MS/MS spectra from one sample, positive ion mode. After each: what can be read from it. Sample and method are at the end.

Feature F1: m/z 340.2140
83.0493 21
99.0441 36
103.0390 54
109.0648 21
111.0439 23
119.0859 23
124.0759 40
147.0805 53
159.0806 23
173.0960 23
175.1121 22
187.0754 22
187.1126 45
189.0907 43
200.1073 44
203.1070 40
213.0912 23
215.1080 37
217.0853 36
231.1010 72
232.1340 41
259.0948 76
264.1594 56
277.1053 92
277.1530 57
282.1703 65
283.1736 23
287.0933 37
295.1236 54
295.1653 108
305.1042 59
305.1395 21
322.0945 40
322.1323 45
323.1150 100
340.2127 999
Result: Small ions: 124.0759 C7H10NO+, 119.0859 C9H11+, 109.0648 C7H9O+, 103.0390 C4H7O3+, 99.0441 C5H7O2+, 83.0493 C5H7O+. Elutes at 3.4 min.

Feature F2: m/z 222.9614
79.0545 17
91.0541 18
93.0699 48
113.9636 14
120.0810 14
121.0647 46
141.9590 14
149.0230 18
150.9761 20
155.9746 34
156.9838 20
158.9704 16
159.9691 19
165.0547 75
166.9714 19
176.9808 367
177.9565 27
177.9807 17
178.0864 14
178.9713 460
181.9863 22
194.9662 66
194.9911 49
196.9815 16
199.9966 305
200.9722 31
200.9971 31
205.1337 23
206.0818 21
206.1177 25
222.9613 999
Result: Reads as inorganic or metal-containing ion. Estimated probability 0.80. Elutes at 2.4 min.

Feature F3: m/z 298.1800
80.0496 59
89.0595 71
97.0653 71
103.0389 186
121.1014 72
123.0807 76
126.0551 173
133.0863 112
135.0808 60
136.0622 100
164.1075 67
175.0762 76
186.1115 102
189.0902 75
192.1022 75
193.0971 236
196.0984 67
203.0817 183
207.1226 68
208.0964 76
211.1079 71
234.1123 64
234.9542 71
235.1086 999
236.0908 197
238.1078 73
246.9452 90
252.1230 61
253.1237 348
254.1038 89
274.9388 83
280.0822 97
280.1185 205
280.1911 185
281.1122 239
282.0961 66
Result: Ion formula probably C19H24NO2+. Some main peaks are unassigned, so the spectrum may be mixed. Elutes at 2.5 min.

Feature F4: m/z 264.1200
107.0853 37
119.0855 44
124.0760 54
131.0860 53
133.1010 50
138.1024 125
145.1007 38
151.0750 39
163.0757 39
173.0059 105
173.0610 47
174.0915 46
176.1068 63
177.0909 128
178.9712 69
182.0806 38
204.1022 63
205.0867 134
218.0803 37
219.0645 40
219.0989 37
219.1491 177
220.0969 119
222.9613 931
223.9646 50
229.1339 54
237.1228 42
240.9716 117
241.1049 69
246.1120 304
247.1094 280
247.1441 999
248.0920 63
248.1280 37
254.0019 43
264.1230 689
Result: Small ions: 138.1024 C7H12N3+, 124.0760 C7H10NO+. Elutes at 3.1 min.

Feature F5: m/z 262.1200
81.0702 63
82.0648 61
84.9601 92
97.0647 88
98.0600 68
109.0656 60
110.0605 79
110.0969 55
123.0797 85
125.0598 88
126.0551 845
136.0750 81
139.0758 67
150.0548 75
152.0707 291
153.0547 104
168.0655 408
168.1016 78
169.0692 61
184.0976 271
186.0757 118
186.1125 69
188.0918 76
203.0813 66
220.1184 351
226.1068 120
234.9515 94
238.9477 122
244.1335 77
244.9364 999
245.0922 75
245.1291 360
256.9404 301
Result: Small ions: 153.0547 C8H9O3+, 152.0707 C8H10NO2+, 139.0758 C8H11O2+, 126.0551 C6H8NO2+, 125.0598 C7H9O2+, 110.0969 C7H12N+, 110.0605 C6H8NO+, 109.0656 C7H9O+, 82.0648 C5H8N+, 81.0702 C6H9+. Elutes at 2.0 min.

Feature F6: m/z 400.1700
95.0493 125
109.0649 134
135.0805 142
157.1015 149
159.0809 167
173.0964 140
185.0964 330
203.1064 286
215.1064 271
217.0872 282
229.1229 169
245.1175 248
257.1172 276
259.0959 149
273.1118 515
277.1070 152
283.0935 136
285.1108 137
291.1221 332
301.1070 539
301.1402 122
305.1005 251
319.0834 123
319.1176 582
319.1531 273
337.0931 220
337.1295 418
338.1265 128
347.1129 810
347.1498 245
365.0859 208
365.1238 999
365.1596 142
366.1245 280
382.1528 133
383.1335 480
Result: Small ions: 157.1015 C12H13+, 135.0805 C9H11O+, 109.0649 C7H9O+, 95.0493 C6H7O+. Elutes at 3.5 min.

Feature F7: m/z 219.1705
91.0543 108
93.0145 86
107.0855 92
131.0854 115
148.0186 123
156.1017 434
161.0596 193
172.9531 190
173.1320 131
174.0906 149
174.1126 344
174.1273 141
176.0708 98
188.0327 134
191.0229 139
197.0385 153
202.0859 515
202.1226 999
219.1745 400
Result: Mass differences fit C2H7N to 174.1126. Small ions: 174.1126 C8H16NO3+. Elutes at 3.2 min.

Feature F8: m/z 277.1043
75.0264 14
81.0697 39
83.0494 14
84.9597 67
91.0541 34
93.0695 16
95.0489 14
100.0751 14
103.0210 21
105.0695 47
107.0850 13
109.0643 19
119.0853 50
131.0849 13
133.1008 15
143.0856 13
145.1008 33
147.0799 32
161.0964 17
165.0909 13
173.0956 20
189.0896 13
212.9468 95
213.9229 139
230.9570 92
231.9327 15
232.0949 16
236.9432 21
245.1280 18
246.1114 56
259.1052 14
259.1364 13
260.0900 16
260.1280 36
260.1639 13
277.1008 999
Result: Small ions: 145.1008 C11H13+, 133.1008 C10H13+, 131.0849 C10H11+, 119.0853 C9H11+, 107.0850 C8H11+, 105.0695 C8H9+, 93.0695 C7H9+, 91.0541 C7H7+, 83.0494 C5H7O+, 81.0697 C6H9+. Possible markers: 91.0541 (benzyl or tropylium). Elutes at 3.6 min.

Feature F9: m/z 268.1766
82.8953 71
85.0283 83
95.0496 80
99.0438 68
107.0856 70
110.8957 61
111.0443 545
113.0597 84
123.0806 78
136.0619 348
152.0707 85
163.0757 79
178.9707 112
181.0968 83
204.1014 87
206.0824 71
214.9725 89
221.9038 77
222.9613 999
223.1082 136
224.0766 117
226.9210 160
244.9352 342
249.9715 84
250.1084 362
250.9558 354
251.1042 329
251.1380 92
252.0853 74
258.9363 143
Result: Small ions: 107.0856 C8H11+. Elutes at 1.9 min.

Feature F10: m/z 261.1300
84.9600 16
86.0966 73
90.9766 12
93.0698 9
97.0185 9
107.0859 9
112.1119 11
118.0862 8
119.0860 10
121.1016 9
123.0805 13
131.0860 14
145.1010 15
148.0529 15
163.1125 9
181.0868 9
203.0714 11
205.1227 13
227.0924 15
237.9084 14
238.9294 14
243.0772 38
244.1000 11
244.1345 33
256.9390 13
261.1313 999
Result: Small ions: 163.1125 C11H15O+, 145.1010 C11H13+, 131.0860 C10H11+, 123.0805 C8H11O+, 121.1016 C9H13+, 119.0860 C9H11+, 107.0859 C8H11+, 93.0698 C7H9+. Elutes at 3.2 min.

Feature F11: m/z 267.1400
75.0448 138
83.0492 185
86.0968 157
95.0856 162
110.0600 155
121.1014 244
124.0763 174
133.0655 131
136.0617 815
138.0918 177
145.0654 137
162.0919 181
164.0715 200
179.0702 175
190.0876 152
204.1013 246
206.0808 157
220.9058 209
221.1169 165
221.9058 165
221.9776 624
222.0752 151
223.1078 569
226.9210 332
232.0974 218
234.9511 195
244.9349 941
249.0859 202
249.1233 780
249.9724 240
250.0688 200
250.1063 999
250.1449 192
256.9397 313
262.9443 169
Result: Small ions: 121.1014 C9H13+, 95.0856 C7H11+, 83.0492 C5H7O+, 75.0448 C3H7O2+. Elutes at 2.1 min.

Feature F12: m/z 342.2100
87.0442 499 C4H7O2+
89.0598 603 C4H9O2+
103.0390 828 C4H7O3+
119.0852 99 C9H11+
131.0703 308 C6H11O3+
133.0860 347 C6H13O3+
135.0807 125 C9H11O+
163.0755 102 C10H11O2+
173.0969 111 C12H13O+
175.0748 98 C11H11O2+
175.0969 97 C8H15O4+
177.1129 122 C8H17O4+
189.0911 107
191.0704 117
191.0912 121
205.0869 95
215.1066 209
233.0818 123
233.1178 119
243.1022 107
252.1232 110
261.0763 260
261.1123 287
264.1223 101
278.1029 97
279.0854 123
279.1224 108
280.1180 114
289.1071 237
297.1546 999 C12H25O8+
307.0833 227
307.1183 241
324.1087 346
325.0939 259
325.1336 270
326.1238 99
Result: Ion formula probably C14H32NO8+. This scan alone may not settle the call. Estimated probability 0.66. Elutes at 3.0 min.

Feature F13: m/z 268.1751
87.0443 32
89.0598 53 C4H9O2+
117.0547 999 C5H9O3+
118.0582 65
163.0964 86 C7H15O4+
178.0864 33
191.0913 31
222.9612 65
223.0973 31
223.1185 702 C9H19O6+
224.1210 105
233.1177 56
251.1381 62
252.1226 104
Result: Likely formula C11H22O6 ([M+NH4]+, ion C11H26NO6+). Estimated probability 0.87. Elutes at 2.9 min.

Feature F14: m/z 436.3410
149.0237 999 C8H5O3+
154.1829 51
167.0348 124 C8H7O4+
168.0645 54
222.8415 66
271.7494 52
355.0984 73
373.1013 70
425.6895 58
Result: Ion formula probably C26H46NO4+. Estimated probability 0.85. Elutes at 1.6 min.
Ranked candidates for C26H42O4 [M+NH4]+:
  Dinonyl phthalate, CCCCCCCCCOC(=O)c1ccccc1C(=O)OCCCCCCCCC 20%
  2-octadecoxycarbonylbenzoic acid, CCCCCCCCCCCCCCCCCCOC(=O)c1ccccc1C(=O)O 7%
  Octyl decyl phthalate, CCCCCCCCCCOC(=O)c1ccccc1C(=O)OCCCCCCCC 4%
  2-(16-methylheptadecan-7-yloxycarbonyl)benzoic acid, CCCCCCC(CCCCCCCCC(C)C)OC(=O)c1ccccc1C(=O)O 4%
  2-(11-methylheptadecoxycarbonyl)benzoic acid, CCCCCCC(C)CCCCCCCCCCOC(=O)c1ccccc1C(=O)O 3%
  something else 62%

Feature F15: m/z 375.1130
95.0492 208 C6H7O+
119.0857 186 C9H11+
123.0803 166 C8H11O+
151.0757 184
159.0811 209
161.0958 234 C11H13O+
163.0755 183 C10H11O2+
177.0913 533
189.0909 295 C12H13O2+
193.0857 230 C11H13O3+
205.1230 202
207.1013 186 C12H15O3+
221.0806 227 C12H13O4+
231.1021 250
235.0969 202 C13H15O4+
249.1147 191
259.0976 227 C15H15O4+
277.0714 181
277.1064 626 C16H16NNaO2+•
295.0818 241 C15H14NNaO4+•
295.1168 556 C16H18NNaO3+•
305.0684 166
305.1017 485
313.1263 178
315.1335 154
322.0983 180 C15H17F2NaO4+•
323.0790 349
323.1120 785 C17H18NNaO4+•
323.1465 154
331.1245 509 C16H18F2N2NaO2+
340.1101 178
341.0863 702
341.1238 573
358.1346 612
358.1757 399
375.1124 999 precursor
Result: Ion formula probably C17H18F2N2NaO4+. This ion alone may not settle the call. Estimated probability 0.71. Elutes at 3.2 min.

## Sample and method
Source given for the study: environmental samples
MS platform: Q Exactive
Preparation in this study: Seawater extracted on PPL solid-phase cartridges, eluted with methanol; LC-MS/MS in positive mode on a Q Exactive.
This injection: material: seawater dissolved organic matter; method: positive mode; extract: PPL solid-phase extraction
Dataset: Marine DOM Hawaii K-Bay Survey
Keywords: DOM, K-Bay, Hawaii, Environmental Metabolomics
